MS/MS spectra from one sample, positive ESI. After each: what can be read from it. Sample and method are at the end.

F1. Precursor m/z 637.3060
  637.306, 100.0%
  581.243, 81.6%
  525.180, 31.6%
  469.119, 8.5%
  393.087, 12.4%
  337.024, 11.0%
Tentative composition C33H51O8P2+. Another ion of the same compound would help confirm this. tR 160 s.
Peaks: 637.306 C33H51O8P2+ (precursor); 581.243 C29H43O8P2+ (C4H8 lost); 525.180 C25H35O8P2+ (C8H16 lost); 469.119 C21H27O8P2+ (C12H24 lost); 393.087 C15H23O8P2+

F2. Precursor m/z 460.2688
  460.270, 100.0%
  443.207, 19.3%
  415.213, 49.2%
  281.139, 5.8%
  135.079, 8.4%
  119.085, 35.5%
Tentative composition C26H38NO6+. tR 38 s.
Peaks: 460.270 C26H38NO6+ (precursor); 415.213 C24H31O6+ (C2H7N lost); 281.139 C15H21O5+ (C11H17NO lost); 135.079 C9H11O+; 119.085 C9H11+

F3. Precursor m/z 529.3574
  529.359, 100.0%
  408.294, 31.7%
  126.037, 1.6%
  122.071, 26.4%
Ion C30H49N4O2S+, likely [M]+ of C30H49N4O2S; structure open. Class: Diazines. tR 130 s.
Candidates for C30H49N4O2S [M]+, with the chance of each: CCCCCCCCC=CCCCCCCCC(=O)OCCc1sc[n+](Cc2cnc(C)nc2N)c1C (in silico), p=0.14; none of these, p=0.86
Peaks: 529.359 C30H49N4O2S+ (precursor); 408.294 C24H42NO2S+ (C6H7N3 lost); 126.037 C6H8NS+; 122.071 C6H8N3+

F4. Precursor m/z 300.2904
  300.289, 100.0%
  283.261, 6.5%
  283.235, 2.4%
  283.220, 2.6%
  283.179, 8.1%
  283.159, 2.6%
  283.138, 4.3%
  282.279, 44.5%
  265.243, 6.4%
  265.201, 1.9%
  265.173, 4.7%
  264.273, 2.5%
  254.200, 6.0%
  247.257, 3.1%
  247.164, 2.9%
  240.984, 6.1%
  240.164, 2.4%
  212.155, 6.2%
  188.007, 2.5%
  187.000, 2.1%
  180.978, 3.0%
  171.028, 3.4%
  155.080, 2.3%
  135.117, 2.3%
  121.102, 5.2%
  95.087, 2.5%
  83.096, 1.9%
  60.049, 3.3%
Composition C18H38NO2+; not identified further. tR 83 s.

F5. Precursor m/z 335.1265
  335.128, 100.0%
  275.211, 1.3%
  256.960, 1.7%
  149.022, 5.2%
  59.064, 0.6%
Likely Benzyl butyl phthalate, CCCCOC(=O)c1ccccc1C(=O)OCc1ccccc1 or a close isomer (C19H20O4, [M+Na]+). Another ion of the same compound would help confirm this. tR 173 s.
Peaks: 335.128 C19H20NaO4+ (precursor); 149.022 C6H6NaO3+ (C13H14O lost)

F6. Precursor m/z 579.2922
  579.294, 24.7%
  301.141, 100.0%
Tentative composition C32H44NaO8+. tR 90 s.
Peaks: 579.294 C32H44NaO8+ (precursor); 301.141 C16H22NaO4+

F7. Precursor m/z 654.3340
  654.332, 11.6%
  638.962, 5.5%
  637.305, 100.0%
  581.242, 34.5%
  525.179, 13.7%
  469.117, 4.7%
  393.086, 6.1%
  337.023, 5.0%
[M+NH4]+ of C33H50O8P2; best candidate, uncertain: CC(C)(C)c1ccc(OP2(=O)OCC3(CO2)COP(=O)(Oc2ccc(C(C)(C)C)cc2C(C)(C)C)OC3)c(C(C)(C)C)c1. tR 160 s.
Candidates for C33H50O8P2 [M+NH4]+, with the chance of each: CC(C)(C)c1ccc(OP2(=O)OCC3(CO2)COP(=O)(Oc2ccc(C(C)(C)C)cc2C(C)(C)C)OC3)c(C(C)(C)C)c1, p=0.63; none of these, p=0.37
Peaks: 654.332 C33H54NO8P2+ (precursor); 637.305 C33H51O8P2+ (NH3 lost); 581.242 C29H43O8P2+ (C4H11N lost); 525.179 C25H35O8P2+ (C8H19N lost); 469.117 C21H27O8P2+ (C12H27N lost); 393.086 C15H23O8P2+; 337.023 C11H15O8P2+

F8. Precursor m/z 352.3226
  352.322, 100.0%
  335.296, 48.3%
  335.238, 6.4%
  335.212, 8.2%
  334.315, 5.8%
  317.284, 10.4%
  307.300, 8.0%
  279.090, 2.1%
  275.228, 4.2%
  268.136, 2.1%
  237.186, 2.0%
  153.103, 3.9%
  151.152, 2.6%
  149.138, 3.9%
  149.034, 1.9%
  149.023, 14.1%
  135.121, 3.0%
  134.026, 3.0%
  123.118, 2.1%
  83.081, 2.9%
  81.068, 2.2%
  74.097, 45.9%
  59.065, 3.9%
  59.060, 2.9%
Tentative composition C22H42NO2+. tR 145 s.
Peaks: 352.322 C22H42NO2+ (precursor); 335.296 C22H39O2+ (NH3 lost); 317.284 C22H37O+ (H2O + NH3 lost); 307.300 C21H39O+ (CH3NO lost); 237.186 C15H25O2+ (C7H17N lost); 74.097 C4H12N+

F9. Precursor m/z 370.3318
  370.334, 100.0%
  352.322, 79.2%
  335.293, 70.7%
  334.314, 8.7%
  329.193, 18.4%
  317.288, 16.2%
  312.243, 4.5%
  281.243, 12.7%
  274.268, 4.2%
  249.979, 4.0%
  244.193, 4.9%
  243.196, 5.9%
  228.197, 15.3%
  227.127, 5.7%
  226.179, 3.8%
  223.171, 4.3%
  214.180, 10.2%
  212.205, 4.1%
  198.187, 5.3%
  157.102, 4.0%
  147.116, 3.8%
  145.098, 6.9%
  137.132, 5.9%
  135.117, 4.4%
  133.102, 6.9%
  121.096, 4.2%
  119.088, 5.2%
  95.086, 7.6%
Mass differences fit H2O to 352.322. Ranked ion formulas (unconfirmed): C22H44NO3+ (score 0.94, explains 54%). The first would be C22H43NO3 as [M+H]+. Assuming C22H44NO3+: fragments: 352.322 C22H42NO2+, 335.293 C22H39O2+, 243.196 C14H27O3+, 228.197 C13H26NO2+, 214.180 C12H24NO2+, 157.102 C12H13+, 147.116 C11H15+, 137.132 C10H17+, 135.117 C10H15+, 133.102 C10H13+, 95.086 C7H11+. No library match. tR 79 s.

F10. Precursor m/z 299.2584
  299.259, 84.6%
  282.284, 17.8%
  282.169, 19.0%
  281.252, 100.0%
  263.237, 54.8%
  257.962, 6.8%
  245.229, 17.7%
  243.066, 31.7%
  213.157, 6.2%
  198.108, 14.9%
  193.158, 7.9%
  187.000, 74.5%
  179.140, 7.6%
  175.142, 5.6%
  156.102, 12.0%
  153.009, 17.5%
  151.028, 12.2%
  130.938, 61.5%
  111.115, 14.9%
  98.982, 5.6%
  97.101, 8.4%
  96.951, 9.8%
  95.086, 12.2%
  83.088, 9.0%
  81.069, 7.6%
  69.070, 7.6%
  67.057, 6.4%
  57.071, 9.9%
Composition C18H35O3+; not identified further. A better scan would help confirm this. tR 68 s.

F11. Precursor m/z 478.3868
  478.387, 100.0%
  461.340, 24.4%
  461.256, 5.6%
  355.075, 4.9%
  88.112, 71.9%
Tentative composition C29H52NO4+. A better scan would help confirm this. tR 176 s.
Peaks: 478.387 C29H52NO4+ (precursor); 88.112 C5H14N+

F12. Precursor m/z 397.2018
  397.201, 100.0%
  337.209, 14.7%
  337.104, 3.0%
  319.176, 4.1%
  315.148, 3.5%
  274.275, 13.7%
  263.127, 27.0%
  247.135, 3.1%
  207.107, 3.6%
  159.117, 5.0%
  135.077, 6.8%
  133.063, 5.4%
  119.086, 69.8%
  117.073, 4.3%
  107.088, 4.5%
Ion C24H29O5+, likely [M+H]+ of C24H28O5; structure open. A better scan would help confirm this. tR 58 s.
Candidates for C24H30O6 [M+H-H2O]+, with the chance of each: Dimethyldibenzylidene sorbitol, Cc1ccc(C2OC3COC(c4ccc(C)c(C)c4)OC3C(C(O)CO)O2)cc1C, p=0.17; Cc1ccc(C)c(C2OC3COC(c4cc(C)ccc4C)OC3C(C(O)CO)O2)c1, p=0.04; none of these, p=0.79
Peaks: 397.201 C24H29O5+ (precursor); 263.127 C15H19O4+ (C9H10O lost); 159.117 C12H15+; 119.086 C9H11+

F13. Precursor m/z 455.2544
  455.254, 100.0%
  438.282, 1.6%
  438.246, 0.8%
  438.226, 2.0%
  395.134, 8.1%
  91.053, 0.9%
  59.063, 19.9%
Tentative composition C26H35N2O5+. Another ion of the same compound would help confirm this. tR 62 s.

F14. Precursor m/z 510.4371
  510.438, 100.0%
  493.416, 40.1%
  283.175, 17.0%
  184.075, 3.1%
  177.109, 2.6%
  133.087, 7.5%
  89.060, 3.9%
Tentative composition C27H60NO7+. This spectrum alone may not be enough to confirm it. tR 176 s.

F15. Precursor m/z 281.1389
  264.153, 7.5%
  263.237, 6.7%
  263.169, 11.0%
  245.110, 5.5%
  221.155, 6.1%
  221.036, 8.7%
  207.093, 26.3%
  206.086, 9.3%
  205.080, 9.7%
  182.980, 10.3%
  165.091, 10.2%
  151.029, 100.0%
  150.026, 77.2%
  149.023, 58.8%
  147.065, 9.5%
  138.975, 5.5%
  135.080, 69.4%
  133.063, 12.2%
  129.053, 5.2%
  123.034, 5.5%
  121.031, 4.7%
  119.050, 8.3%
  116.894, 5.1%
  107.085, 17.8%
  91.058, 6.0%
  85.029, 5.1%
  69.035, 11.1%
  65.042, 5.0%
Tentative composition C15H21O5+. A better scan would help confirm this. tR 32 s.

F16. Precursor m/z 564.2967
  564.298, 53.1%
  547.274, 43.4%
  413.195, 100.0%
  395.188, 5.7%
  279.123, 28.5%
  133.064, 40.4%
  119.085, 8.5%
Ion C33H42NO7+, likely [M+NH4]+ of C33H38O7; structure open. tR 80 s.
Peaks: 564.298 C33H42NO7+ (precursor); 413.195 C24H29O6+ (C9H13NO lost); 279.123 C15H19O5+; 133.064 C9H9O+; 119.085 C9H11+

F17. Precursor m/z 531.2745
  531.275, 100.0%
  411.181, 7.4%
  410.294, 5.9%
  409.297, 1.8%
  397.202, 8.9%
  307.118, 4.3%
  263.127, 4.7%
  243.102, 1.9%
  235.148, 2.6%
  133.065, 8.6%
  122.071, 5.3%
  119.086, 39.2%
Tentative composition C33H39O6+. Another ion of the same compound would help confirm this. tR 125 s.
Peaks: 531.275 C33H39O6+ (precursor); 411.181 C24H27O6+ (C9H12 lost); 397.202 C24H29O5+ (C9H10O lost); 307.118 C16H19O6+; 263.127 C15H19O4+; 243.102 C15H15O3+; 235.148 C18H19+; 133.065 C9H9O+; 119.086 C9H11+

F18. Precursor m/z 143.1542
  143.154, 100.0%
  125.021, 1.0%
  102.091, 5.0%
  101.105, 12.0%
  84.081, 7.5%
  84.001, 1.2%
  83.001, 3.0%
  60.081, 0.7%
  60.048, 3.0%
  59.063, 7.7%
Tentative composition C8H19N2+. Another ion of the same compound would help confirm this. tR 86 s.

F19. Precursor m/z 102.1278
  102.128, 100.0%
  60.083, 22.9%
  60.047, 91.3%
Tentative composition C6H16N+. tR 75 s.

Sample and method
Organism: Homo sapiens
Sample: treatment: BSA-oleic acid; medium: delipidated serum DMEM; genotype: empty vector; time: 24 hours; dose: 200 uM; material: cells; strain: HuH-7_Lok; method: positive mode QTOF
Title: Metabolomics Workbench ST000680 - GNPS - Functional genomics study on Non Alcoholic fatty liver disease (NAFLD) - part III
Tags: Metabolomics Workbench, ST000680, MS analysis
